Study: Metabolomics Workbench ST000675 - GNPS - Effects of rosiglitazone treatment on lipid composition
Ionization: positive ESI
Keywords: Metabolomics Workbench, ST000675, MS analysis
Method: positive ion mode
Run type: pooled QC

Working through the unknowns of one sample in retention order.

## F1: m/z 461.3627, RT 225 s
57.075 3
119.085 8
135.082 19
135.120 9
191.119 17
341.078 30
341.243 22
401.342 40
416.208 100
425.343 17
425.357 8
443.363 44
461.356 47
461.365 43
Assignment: Best ion formula, uncertain: C29H49O4+. This spectrum alone may not be enough to confirm it.

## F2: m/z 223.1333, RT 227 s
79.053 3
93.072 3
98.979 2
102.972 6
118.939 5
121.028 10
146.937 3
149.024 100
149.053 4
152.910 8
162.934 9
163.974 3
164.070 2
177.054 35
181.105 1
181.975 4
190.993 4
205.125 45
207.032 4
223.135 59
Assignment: Best ion formula, uncertain: C13H19O3+. This scan alone may not settle the call.

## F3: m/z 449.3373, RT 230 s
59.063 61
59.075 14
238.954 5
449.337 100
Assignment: Best ion formula, uncertain: C29H46NaO2+. Another ion of the same compound would help confirm this.

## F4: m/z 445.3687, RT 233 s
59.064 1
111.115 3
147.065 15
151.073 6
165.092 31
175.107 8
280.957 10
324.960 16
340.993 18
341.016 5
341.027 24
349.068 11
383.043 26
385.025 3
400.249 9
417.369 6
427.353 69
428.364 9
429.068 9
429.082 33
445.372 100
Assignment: Best ion formula, uncertain: C29H49O3+. This scan alone may not settle the call.

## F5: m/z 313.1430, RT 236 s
65.038 2
91.054 84 C7H7+
98.973 2
121.032 1
128.950 6
149.023 100 C8H5O3+
193.025 2
205.086 34 C12H13O3+
239.065 3
268.963 3
313.145 61 precursor
Assignment: Likely Benzyl butyl phthalate, CCCCOC(=O)c1ccccc1C(=O)OCc1ccccc1 or a close isomer (C19H20O4, [M+H]+).
Structure candidates for C19H20O4 [M+H]+, most likely first: Benzyl butyl phthalate, CCCCOC(=O)c1ccccc1C(=O)OCc1ccccc1, p=45% | other, p=55%

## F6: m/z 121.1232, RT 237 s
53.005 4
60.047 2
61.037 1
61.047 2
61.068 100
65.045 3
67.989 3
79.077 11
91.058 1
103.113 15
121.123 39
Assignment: Best ion formula, uncertain: C6H17O2+. Much of the strong signal is not assigned to this ion.

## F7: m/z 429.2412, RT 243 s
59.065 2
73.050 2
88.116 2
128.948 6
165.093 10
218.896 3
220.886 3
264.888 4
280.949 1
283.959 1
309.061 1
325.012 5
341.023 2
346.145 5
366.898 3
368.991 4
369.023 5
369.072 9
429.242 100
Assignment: Best ion formula, uncertain: C24H38KO4+. Another ion of the same compound would help confirm this.

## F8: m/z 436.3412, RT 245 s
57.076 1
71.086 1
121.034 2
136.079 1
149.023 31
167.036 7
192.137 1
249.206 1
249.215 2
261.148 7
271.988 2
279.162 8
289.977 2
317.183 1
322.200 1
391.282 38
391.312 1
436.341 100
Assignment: Best ion formula, uncertain: C26H46NO4+. This spectrum alone may not be enough to confirm it.

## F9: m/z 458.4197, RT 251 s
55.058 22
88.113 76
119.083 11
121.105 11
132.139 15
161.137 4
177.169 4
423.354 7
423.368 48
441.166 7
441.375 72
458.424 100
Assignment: Small ions: 132.139 C7H18NO+, 88.113 C5H14N+.

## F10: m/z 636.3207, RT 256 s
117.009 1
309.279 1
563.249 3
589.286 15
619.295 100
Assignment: Tentative formulas, best first: C42H42N3O3+ 0.24. Precursor loses NH3 to 619.295.

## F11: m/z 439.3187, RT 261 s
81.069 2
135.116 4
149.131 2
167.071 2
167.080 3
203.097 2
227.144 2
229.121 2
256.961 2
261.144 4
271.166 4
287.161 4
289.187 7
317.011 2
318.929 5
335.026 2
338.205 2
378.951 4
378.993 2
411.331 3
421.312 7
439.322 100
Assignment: Best ion formula, uncertain: C29H43O3+. This scan alone may not settle the call.

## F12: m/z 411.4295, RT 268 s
57.071 5
74.098 42 C4H12N+
81.072 9
88.112 4
109.103 100 C8H13+
127.113 26 C8H15O+
267.267 36 C18H35O+
393.375 27
Assignment: Best ion formula, uncertain: C26H55N2O+.

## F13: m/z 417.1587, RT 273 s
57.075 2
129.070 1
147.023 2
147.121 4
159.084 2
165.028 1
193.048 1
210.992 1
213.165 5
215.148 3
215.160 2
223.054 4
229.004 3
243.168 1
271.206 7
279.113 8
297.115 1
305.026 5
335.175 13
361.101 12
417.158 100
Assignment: Composition C19H31O6P2+; not identified further. This scan alone may not settle the call.

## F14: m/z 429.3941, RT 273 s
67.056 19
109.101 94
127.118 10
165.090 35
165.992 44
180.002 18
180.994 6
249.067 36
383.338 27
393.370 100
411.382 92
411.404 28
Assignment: Best ion formula, uncertain: C26H53O4+. Another ion of the same compound would help confirm this.

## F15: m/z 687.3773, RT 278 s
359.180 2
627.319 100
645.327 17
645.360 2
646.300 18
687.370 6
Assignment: Tentative formulas, best first: C38H55O11+ 0.08.
